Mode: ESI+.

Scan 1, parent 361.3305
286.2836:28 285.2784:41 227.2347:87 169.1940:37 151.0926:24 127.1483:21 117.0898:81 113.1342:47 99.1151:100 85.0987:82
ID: By mass alone: 169.1940 C12H25+. Observed at 627 s.

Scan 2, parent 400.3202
400.3197:100[C26H42NO2+ (precursor)] 308.2680:8 307.2603:41[C20H35O2+ (C6H7N lost)] 289.2540:8 279.2663:6[C19H35O+] 251.2048:10 146.1041:7 119.0870:6 109.1001:16[C8H13+] 99.0755:6
ID: Tentative composition C26H42NO2+. Confidence 0.83. Observed at 646 s.

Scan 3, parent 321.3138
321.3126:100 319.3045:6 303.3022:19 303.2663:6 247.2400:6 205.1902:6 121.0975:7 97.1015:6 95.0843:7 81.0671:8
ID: Tentative composition C22H41O+. Observed at 630 s.

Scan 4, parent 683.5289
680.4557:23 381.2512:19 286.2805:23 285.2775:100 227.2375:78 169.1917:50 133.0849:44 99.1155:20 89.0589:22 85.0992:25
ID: C36H75O11+; most likely C36H74O11 as [M+H]+. No structure assigned. Observed at 637 s.

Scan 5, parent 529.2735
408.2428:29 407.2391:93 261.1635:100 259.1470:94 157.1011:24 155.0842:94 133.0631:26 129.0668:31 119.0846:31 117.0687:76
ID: By mass alone: 155.0842 C12H11+, 119.0846 C9H11+, 117.0687 C9H9+. Observed at 647 s.

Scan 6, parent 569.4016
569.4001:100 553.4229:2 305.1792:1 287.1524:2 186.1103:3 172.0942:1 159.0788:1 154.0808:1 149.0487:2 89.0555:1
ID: Unassigned. Observed at 637 s.

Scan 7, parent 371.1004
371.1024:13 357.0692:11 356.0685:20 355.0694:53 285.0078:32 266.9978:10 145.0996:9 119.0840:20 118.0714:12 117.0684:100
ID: Reads as siloxane background ion. A better scan would help confirm this. Confidence 0.93. Observed at 625 s.

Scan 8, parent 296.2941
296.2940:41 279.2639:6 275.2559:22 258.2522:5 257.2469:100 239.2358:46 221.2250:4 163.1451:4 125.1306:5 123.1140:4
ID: Tentative composition C19H38NO+. The call may need more than this one scan. Much of the strong signal is not assigned to this ion. Observed at 623 s.

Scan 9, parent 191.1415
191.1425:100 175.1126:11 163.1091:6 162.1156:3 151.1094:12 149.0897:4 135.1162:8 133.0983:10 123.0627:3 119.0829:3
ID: Precursor loses C2H4 to 163.1091. By mass alone: 135.1162 C10H15+. Observed at 627 s.

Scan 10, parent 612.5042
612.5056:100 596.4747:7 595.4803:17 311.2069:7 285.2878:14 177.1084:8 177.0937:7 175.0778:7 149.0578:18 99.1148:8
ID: No confident match or formula. Observed at 640 s.

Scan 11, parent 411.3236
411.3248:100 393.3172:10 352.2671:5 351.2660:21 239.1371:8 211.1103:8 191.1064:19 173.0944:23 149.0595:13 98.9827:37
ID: Composition C28H43O2+; not identified further. A better scan would help confirm this. Observed at 636 s.

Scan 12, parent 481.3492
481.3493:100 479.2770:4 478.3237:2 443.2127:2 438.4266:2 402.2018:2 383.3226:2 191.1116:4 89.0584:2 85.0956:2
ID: By mass alone: 89.0584 C4H9O2+. Often a marker: 89.0584 (polyethylene glycol unit); isomers are possible. Observed at 638 s.

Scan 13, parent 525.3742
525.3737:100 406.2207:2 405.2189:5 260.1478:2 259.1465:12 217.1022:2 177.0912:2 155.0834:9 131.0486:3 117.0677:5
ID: Not annotated. Observed at 637 s.

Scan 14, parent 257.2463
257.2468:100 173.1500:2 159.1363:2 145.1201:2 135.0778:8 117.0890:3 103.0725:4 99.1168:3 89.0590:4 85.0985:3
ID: C16H33O2+; most likely C16H32O2 as [M+H]+. No structure assigned. Observed at 625 s.

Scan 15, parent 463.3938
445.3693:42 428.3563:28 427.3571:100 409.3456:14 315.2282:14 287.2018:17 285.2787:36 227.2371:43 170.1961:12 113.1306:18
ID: Unknown. Observed at 648 s.

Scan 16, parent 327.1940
327.1948:100[C21H27O3+ (precursor)] 285.2975:5 284.2937:17 250.1479:1 249.1470:2[C15H21O3+ (C6H6 lost)] 216.0717:2 215.0679:25[C13H11O3+] 138.0262:2 137.0216:27[C7H5O3+] 105.0329:4[C7H5O+]
ID: [M+H]+ of C21H26O3; best candidate, uncertain: Octabenzone, CCCCCCCCOc1ccc(C(=O)c2ccccc2)c(O)c1. A better scan would help confirm this. Confidence 0.52. Observed at 646 s.
Structure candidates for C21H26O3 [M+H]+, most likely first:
  Octabenzone, CCCCCCCCOc1ccc(C(=O)c2ccccc2)c(O)c1: 52%
  [4-(2-ethylhexoxy)-2-hydroxyphenyl]-phenylmethanone, CCCCC(CC)COc1ccc(C(=O)c2ccccc2)c(O)c1: 3%
  [2,4-bis[(2-methylpropan-2-yl)oxy]phenyl]-phenylmethanone, CC(C)(C)Oc1ccc(C(=O)c2ccccc2)c(OC(C)(C)C)c1: 3%
  other: 42%

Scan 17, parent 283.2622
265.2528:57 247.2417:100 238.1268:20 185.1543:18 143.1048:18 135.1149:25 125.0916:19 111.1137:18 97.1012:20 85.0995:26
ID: Composition C18H35O2+; not identified further. Observed at 634 s.

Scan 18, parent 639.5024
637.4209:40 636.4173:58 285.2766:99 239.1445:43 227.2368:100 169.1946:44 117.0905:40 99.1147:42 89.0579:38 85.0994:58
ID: Tentative composition C34H71O10+. Observed at 638 s.

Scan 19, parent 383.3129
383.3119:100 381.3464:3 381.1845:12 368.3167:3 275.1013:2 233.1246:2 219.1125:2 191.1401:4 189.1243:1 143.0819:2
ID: Unknown. Observed at 632 s.

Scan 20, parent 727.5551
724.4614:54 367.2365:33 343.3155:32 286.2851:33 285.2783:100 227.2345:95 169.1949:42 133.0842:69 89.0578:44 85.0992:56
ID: Tentative composition C38H79O12+. Observed at 636 s.

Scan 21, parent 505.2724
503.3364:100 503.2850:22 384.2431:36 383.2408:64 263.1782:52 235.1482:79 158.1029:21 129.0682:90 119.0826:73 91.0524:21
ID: Unassigned. Observed at 645 s.

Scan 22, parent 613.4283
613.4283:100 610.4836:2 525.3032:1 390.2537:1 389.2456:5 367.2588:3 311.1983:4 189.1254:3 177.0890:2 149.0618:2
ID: No confident match or formula. Observed at 635 s.

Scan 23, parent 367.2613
367.2616:100[C25H35O2+ (precursor)] 365.2476:17 312.2062:10[C21H28O2+•] 311.1985:86[C21H27O2+ (C4H8 lost)] 190.1270:5 189.1258:15[C13H17O+] 161.1309:7[C12H17+] 135.1151:14[C10H15+] 133.0995:6[C10H13+] 119.0844:8[C9H11+]
ID: Tentative composition C25H35O2+. A better scan would help confirm this. Confidence 0.86. Observed at 623 s.

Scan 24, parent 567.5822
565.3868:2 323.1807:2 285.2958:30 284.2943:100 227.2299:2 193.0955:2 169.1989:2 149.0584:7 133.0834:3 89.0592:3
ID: Tentative composition C36H75N2O2+. Observed at 644 s.

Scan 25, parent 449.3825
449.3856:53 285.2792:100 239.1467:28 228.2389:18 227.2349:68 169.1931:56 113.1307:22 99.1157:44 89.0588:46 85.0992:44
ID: By mass alone: 169.1931 C12H25+, 99.1157 C7H15+, 89.0588 C4H9O2+. Often a marker: 89.0588 (polyethylene glycol unit); isomers are possible. Observed at 623 s.

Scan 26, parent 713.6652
711.4922:4 357.3342:15[C22H45O3+] 341.3340:5 340.3257:18 339.3242:100[C22H43O2+] 321.3129:19[C22H41O+] 223.2016:5 167.1410:5[C11H19O+] 149.1300:6 85.1002:7[C6H13+]
ID: Tentative composition C44H89O6+. Another ion of the same compound would help confirm this. Confidence 0.58. Observed at 630 s.

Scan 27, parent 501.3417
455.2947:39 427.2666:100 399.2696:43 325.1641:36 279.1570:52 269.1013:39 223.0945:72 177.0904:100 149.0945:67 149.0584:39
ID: Unknown. Observed at 625 s.

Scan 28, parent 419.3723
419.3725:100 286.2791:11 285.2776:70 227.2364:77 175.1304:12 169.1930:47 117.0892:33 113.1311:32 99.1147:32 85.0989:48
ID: By mass alone: 113.1311 C8H17+. Observed at 650 s.

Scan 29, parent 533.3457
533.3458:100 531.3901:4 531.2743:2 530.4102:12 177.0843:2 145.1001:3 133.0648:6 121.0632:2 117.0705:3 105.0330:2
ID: By mass alone: 145.1001 C11H13+. Observed at 639 s.

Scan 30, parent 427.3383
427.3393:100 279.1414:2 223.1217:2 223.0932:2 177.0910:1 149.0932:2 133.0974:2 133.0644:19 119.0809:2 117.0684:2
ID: By mass alone: 119.0809 C4H11N2O2+, 117.0684 C9H9+. Observed at 626 s.

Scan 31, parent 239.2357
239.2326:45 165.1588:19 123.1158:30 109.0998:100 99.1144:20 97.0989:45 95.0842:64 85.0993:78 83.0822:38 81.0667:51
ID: Composition C16H31O+; not identified further. A better scan would help confirm this. Much of the strong signal is not assigned to this ion. Observed at 625 s.

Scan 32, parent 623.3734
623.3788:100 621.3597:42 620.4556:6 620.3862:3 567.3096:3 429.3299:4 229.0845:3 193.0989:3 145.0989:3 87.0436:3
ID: By mass alone: 87.0436 C4H7O2+. Observed at 645 s.

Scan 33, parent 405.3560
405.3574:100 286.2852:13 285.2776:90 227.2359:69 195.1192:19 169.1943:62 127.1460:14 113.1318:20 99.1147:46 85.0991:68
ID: By mass alone: 169.1943 C12H25+, 113.1318 C8H17+. Observed at 624 s.

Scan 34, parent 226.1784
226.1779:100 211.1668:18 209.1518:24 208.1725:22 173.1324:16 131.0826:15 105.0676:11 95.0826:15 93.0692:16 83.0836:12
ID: Precursor loses NH3 to 209.1518. By mass alone: 93.0692 C7H9+. Observed at 637 s.

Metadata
Organism listed for the study: Sediment community
Instrument: maXis
Sample metadata: material: sediment extract; method: maXis; extract: ethyl acetate
Study: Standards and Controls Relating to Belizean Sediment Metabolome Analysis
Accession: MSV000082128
